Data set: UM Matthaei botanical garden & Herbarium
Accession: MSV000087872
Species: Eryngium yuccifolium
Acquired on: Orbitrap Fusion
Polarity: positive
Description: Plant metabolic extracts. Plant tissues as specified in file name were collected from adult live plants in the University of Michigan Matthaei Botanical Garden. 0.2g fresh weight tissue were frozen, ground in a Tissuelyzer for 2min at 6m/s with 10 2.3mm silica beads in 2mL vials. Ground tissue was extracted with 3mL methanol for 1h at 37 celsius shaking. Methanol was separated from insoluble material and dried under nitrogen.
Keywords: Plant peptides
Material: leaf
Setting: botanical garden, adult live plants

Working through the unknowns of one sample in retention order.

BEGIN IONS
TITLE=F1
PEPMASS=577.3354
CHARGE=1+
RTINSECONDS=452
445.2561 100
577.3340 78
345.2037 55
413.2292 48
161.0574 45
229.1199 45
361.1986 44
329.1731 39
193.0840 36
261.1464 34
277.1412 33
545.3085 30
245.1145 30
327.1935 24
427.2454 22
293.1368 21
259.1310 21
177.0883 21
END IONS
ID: Likely formula C30H50O9 ([M+Na]+, ion C30H50NaO9+). This ion alone may not settle the call. Estimated probability 0.88.
Peak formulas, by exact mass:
- 161.0574 = C8H10NaO2+
- 177.0883 = C9H14NaO2+
- 193.0840 = C9H14NaO3+
- 229.1199 = C13H18NaO2+
- 259.1310 = C14H20NaO3+
- 261.1464 = C14H22NaO3+
- 277.1412 = C14H22NaO4+
- 293.1368 = C14H22NaO5+
- 327.1935 = C19H28NaO3+
- 329.1731 = C18H26NaO4+
- 345.2037 = C19H30NaO4+
- 361.1986 = C19H30NaO5+
- 427.2454 = C24H36NaO5+ (loss of C6H14O4)
- 445.2561 = C24H38NaO6+ (loss of C6H12O3)
- 545.3085 = C29H46NaO8+ (loss of CH4O)
- 577.3340 = C30H50NaO9+ (precursor)

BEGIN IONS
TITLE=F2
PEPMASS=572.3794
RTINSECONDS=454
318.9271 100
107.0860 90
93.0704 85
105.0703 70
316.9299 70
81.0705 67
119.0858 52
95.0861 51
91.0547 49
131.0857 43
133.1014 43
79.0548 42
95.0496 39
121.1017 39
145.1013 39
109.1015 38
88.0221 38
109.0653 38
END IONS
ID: Likely formula C30H50O9 ([M+NH4]+, ion C30H54NO9+). Estimated probability 0.87.
Peak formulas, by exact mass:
- 79.0548 = C6H7+
- 81.0705 = C6H9+
- 91.0547 = C7H7+
- 93.0704 = C7H9+
- 95.0496 = C6H7O+
- 95.0861 = C7H11+
- 105.0703 = C8H9+
- 107.0860 = C8H11+
- 109.0653 = C7H9O+
- 109.1015 = C8H13+
- 119.0858 = C9H11+
- 121.1017 = C9H13+
- 131.0857 = C10H11+
- 133.1014 = C10H13+
- 145.1013 = C11H13+

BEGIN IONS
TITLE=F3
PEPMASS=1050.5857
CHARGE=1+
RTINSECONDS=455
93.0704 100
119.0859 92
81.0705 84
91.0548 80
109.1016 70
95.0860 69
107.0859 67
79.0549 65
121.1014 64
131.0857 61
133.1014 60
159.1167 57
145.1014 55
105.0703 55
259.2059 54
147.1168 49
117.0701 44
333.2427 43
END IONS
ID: By mass alone: 147.1168 C11H15+, 145.1014 C11H13+, 133.1014 C10H13+, 131.0857 C10H11+, 121.1014 C9H13+, 119.0859 C9H11+, 117.0701 C9H9+, 109.1016 C8H13+, 107.0859 C8H11+, 105.0703 C8H9+, 95.0860 C7H11+, 93.0704 C7H9+, 91.0548 C7H7+, 81.0705 C6H9+, 79.0549 C6H7+. Commonly read as 91.0548 (benzyl or tropylium), though other structures fit. Formula: undetermined. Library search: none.

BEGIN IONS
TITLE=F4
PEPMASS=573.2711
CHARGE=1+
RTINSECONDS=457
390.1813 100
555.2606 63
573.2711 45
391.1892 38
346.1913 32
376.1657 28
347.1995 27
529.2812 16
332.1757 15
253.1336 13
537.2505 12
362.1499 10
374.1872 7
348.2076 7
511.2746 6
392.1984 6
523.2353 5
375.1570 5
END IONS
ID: Likely formula C32H36N4O6 ([M+H]+, ion C32H37N4O6+). Estimated probability 0.77.
Peak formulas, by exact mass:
- 253.1336 = C16H17N2O+
- 332.1757 = C21H22N3O+
- 346.1913 = C22H24N3O+
- 347.1995 = C22H25N3O+•
- 348.2076 = C22H26N3O+
- 362.1499 = C21H20N3O3+
- 374.1872 = C23H24N3O2+ (loss of C9H13NO4)
- 375.1570 = C19H23N2O6+ (loss of C13H14N2)
- 376.1657 = C22H22N3O3+ (loss of C10H15NO3)
- 390.1813 = C23H24N3O3+ (loss of C9H13NO3)
- 391.1892 = C23H25N3O3+•
- 392.1984 = C23H26N3O3+ (loss of C9H11NO3)
- 523.2353 = C31H31N4O4+ (loss of CH6O2)
- 529.2812 = C31H37N4O4+ (loss of CO2)
- 537.2505 = C32H33N4O4+ (loss of 2 H2O)
- 555.2606 = C32H35N4O5+ (loss of H2O)
- 573.2711 = C32H37N4O6+ (precursor)

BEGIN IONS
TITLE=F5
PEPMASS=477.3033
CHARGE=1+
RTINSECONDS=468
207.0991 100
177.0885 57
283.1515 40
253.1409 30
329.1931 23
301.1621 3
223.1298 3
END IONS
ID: Formula: undetermined. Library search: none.

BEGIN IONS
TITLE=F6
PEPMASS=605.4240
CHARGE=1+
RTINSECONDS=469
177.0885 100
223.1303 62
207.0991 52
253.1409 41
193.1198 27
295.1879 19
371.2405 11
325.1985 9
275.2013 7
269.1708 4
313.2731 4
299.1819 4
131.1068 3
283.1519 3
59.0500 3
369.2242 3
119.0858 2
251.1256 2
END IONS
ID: [M+Na]+ of C30H62O10; a weak lead is Polidocanol, CCCCCCCCCCCCOCCOCCOCCOCCOCCOCCOCCOCCOCCO or something close to it. This ion alone may not settle the call. Estimated probability 0.61.
Peak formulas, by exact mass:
- 275.2013 = C18H27O2+
- 371.2405 = C18H36NaO6+

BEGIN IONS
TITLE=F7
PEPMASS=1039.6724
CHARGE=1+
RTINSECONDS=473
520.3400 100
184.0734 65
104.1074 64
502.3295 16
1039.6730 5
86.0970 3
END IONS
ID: Ion formula probably C52H101N2O14P2+. Estimated probability 0.84.
Peak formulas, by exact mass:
- 104.1074 = C5H14NO+
- 184.0734 = C5H15NO4P+
- 502.3295 = C26H49NO6P+
- 1039.6730 = C52H101N2O14P2+ (precursor)

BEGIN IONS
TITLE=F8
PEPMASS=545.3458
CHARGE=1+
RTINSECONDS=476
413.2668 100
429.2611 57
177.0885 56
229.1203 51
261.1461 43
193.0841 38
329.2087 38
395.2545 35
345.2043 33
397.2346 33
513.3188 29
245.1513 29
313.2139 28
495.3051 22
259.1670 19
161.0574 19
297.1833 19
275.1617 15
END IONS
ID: Likely formula C30H50O7 ([M+Na]+, ion C30H50NaO7+). A better scan would help confirm this. Estimated probability 0.71.
Peak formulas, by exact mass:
- 161.0574 = C8H10NaO2+
- 177.0885 = C9H14NaO2+
- 193.0841 = C9H14NaO3+
- 229.1203 = C13H18NaO2+
- 245.1513 = C14H22NaO2+
- 259.1670 = C15H24NaO2+
- 261.1461 = C14H22NaO3+
- 275.1617 = C15H24NaO3+
- 297.1833 = C18H26NaO2+
- 313.2139 = C19H30NaO2+
- 329.2087 = C19H30NaO3+
- 345.2043 = C19H30NaO4+
- 413.2668 = C24H38NaO4+ (loss of C6H12O3)
- 429.2611 = C24H38NaO5+ (loss of C6H12O2)
- 513.3188 = C29H46NaO6+ (loss of CH4O)

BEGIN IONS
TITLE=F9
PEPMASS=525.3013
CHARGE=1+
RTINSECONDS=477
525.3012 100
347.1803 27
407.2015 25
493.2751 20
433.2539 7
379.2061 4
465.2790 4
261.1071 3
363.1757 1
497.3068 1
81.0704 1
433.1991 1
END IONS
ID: Precursor loses CH4O to 493.2751. Candidate ion formulas, none certain: C35H41O4+ 0.61; C27H45N2O6S+ 0.12. If C35H41O4+: fragments: 493.2751 C34H37O3+, 465.2790 C33H37O2+, 433.2539 C32H33O+, 407.2015 C29H27O2+, 379.2061 C28H27O+, 347.1803 C27H23+. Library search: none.

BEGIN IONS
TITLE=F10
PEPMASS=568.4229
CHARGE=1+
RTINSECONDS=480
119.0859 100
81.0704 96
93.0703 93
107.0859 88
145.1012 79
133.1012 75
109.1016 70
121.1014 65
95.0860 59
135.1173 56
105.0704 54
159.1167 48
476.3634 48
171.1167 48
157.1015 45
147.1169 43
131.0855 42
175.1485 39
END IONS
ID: By mass alone: 171.1167 C13H15+, 157.1015 C12H13+, 147.1169 C11H15+, 145.1012 C11H13+, 135.1173 C10H15+, 133.1012 C10H13+, 131.0855 C10H11+, 121.1014 C9H13+, 119.0859 C9H11+, 109.1016 C8H13+, 107.0859 C8H11+, 105.0704 C8H9+, 95.0860 C7H11+, 93.0703 C7H9+, 81.0704 C6H9+. Formula: undetermined. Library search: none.

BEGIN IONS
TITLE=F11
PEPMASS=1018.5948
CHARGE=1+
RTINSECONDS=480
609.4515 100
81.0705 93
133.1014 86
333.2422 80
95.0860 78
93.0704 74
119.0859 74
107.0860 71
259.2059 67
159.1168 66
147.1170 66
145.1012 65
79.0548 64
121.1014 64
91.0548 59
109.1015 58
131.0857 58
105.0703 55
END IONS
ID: By mass alone: 159.1168 C12H15+, 147.1170 C11H15+, 145.1012 C11H13+, 133.1014 C10H13+, 131.0857 C10H11+, 121.1014 C9H13+, 119.0859 C9H11+, 109.1015 C8H13+, 107.0860 C8H11+, 105.0703 C8H9+, 95.0860 C7H11+, 93.0704 C7H9+, 91.0548 C7H7+, 81.0705 C6H9+, 79.0548 C6H7+. Commonly read as 91.0548 (benzyl or tropylium), though other structures fit. Formula: undetermined. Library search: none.

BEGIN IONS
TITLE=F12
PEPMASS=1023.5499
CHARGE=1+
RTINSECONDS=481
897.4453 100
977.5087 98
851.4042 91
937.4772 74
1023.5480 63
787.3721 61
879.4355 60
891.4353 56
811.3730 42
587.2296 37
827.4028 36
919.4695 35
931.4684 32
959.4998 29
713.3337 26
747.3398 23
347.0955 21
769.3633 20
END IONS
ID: Precursor loses C2H6O to 977.5087. Formula: undetermined. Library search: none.

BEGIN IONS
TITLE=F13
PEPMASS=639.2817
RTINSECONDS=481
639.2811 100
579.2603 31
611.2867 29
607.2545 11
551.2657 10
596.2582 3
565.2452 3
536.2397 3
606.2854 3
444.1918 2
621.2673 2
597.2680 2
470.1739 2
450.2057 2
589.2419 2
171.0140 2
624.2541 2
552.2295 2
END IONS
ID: Likely formula C36H38N4O7 ([M+H]+, ion C36H39N4O7+). Class: Tetrapyrroles and derivatives. Estimated probability 0.76.
Peak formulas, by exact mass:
- 444.1918 = C26H26N3O4+ (loss of C10H13NO3)
- 536.2397 = C29H34N3O7+ (loss of C7H5N)
- 551.2657 = C33H35N4O4+ (loss of C3H4O3)
- 565.2452 = C33H33N4O5+ (loss of C3H6O2)
- 579.2603 = C34H35N4O5+ (loss of C2H4O2)
- 611.2867 = C35H39N4O6+ (loss of CO)
- 639.2811 = C36H39N4O7+ (precursor)
Chance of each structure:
- 27% C=CC1=C(C)C(C=C2N=C(C3=c4[nH]c(=Cc5[nH]c(C=O)c(C)c5CC)c(C)c4C(=O)C3C(=O)OC)C(CCC(=O)OC)C2C)=NC1=O as [M+H]+
- 4% C=CC1=C(C)C(=Cc2[nH]c(C3c4[nH]c(Cc5[nH]c(C=O)c(C)c5CCO)c(C)c4C(=O)C3C(=O)OC)c(CCC(=O)OC)c2C)NC1=O as [M+H-H2O]+
- 69% other

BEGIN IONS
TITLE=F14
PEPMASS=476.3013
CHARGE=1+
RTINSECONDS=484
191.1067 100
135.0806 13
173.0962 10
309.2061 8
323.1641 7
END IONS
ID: Likely CCCCOCCOCC(O)COc1ccc(C(C)(C)c2ccc(OCC3CO3)cc2)cc1 (C27H38O6, [M+NH4]+). Class: Benzene and substituted derivatives. Estimated probability 0.78.
Peak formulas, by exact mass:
- 135.0806 = C9H11O+
- 173.0962 = C12H13O+
- 191.1067 = C12H15O2+ (*C(C)(C)c1ccc(OCC2CO2)cc1)
- 309.2061 = C18H29O4+ (*C(C)(C)c1ccc(OCC(O)COCCOCCCC)cc1)
Chance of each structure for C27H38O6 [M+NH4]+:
- 78% CCCCOCCOCC(O)COc1ccc(C(C)(C)c2ccc(OCC3CO3)cc2)cc1
- 22% other

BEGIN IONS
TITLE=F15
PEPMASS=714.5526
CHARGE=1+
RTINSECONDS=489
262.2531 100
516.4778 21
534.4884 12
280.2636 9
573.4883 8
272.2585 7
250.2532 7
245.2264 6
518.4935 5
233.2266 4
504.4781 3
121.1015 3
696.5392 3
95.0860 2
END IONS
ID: A weak lead: HexCer 34:2;O3, C40H75NO9, [M+H]+. Estimated probability 0.63.
Peak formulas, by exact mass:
- 233.2266 = C17H29+
- 245.2264 = C18H29+
- 250.2532 = C17H32N+
- 262.2531 = C18H32N+
- 272.2585 = C16H34NO2+
- 280.2636 = C18H34NO+
- 516.4778 = C34H62NO2+ (loss of C6H14O7)
- 518.4935 = C34H64NO2+ (loss of C6H12O7)
- 534.4884 = C34H64NO3+ (loss of C6H12O6)
- 573.4883 = C37H65O4+ (loss of C3H11NO5)

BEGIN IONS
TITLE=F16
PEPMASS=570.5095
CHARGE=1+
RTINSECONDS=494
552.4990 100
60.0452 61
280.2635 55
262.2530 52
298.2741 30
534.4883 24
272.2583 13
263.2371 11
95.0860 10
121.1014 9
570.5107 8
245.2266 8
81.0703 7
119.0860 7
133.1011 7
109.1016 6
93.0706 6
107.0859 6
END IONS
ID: Likely formula C34H67NO5 ([M+H]+, ion C34H68NO5+). Estimated probability 1.00.
Peak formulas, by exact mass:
- 60.0452 = C2H6NO+
- 81.0703 = C6H9+
- 93.0706 = C7H9+
- 95.0860 = C7H11+
- 107.0859 = C8H11+
- 109.1016 = C8H13+
- 119.0860 = C9H11+
- 121.1014 = C9H13+
- 133.1011 = C10H13+
- 245.2266 = C18H29+
- 262.2530 = C18H32N+
- 263.2371 = C18H31O+
- 272.2583 = C16H34NO2+
- 280.2635 = C18H34NO+
- 298.2741 = C18H36NO2+
- 534.4883 = C34H64NO3+ (loss of 2 H2O)
- 552.4990 = C34H66NO4+ (loss of H2O)
- 570.5107 = C34H68NO5+ (precursor)

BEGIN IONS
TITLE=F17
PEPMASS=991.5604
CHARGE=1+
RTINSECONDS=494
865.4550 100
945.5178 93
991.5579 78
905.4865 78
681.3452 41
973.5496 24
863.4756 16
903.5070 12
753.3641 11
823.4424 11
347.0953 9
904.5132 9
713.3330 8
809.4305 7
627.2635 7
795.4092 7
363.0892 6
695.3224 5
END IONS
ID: Precursor loses H2O to 973.5496, C2H6O to 945.5178. Formula: undetermined. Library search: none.

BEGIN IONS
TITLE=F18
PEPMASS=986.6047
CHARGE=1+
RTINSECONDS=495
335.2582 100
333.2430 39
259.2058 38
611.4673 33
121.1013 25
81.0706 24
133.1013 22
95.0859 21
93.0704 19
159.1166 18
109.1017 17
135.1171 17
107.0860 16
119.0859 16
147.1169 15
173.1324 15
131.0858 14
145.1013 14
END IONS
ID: By mass alone: 173.1324 C13H17+, 147.1169 C11H15+, 145.1013 C11H13+, 135.1171 C10H15+, 133.1013 C10H13+, 131.0858 C10H11+, 121.1013 C9H13+, 119.0859 C9H11+, 109.1017 C8H13+, 107.0860 C8H11+, 95.0859 C7H11+, 93.0704 C7H9+, 81.0706 C6H9+. Formula: undetermined. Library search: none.

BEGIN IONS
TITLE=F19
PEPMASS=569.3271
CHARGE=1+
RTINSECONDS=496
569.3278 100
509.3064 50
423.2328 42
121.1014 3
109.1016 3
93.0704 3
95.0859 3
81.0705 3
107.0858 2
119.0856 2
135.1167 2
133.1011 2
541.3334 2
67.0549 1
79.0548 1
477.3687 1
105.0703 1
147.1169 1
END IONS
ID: Precursor loses C2H4O2 to 509.3064. Candidate ion formulas, none certain: C37H45O5+ 0.68. If C37H45O5+: assigned ions: 509.3064 C35H41O3+, 423.2328 C30H31O2+, 121.1014 C9H13+, 119.0856 C9H11+, 109.1016 C8H13+, 107.0858 C8H11+, 95.0859 C7H11+, 93.0704 C7H9+, 81.0705 C6H9+. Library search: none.

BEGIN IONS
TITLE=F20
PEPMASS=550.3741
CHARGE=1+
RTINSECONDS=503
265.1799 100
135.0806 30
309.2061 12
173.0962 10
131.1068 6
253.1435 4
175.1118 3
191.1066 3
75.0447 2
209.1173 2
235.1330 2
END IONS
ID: Tentatively CCCCOCCOCC(O)COc1ccc(C(C)(C)c2ccc(OCC(O)COCCCC)cc2)cc1 (C31H48O7, [M+NH4]+). Class: Benzene and substituted derivatives. Estimated probability 0.65.
Peak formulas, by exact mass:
- 131.1068 = C7H15O2+
- 135.0806 = C9H11O+
- 173.0962 = C12H13O+
- 253.1435 = C14H21O4+
- 265.1799 = C16H25O3+
- 309.2061 = C18H29O4+
Chance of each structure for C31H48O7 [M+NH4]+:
- 65% CCCCOCCOCC(O)COc1ccc(C(C)(C)c2ccc(OCC(O)COCCCC)cc2)cc1
- 3% CC(C)COCCOCC(O)COc1ccc(C(C)(C)c2ccc(OCC(O)COCC(C)C)cc2)cc1 (in silico)
- 32% other
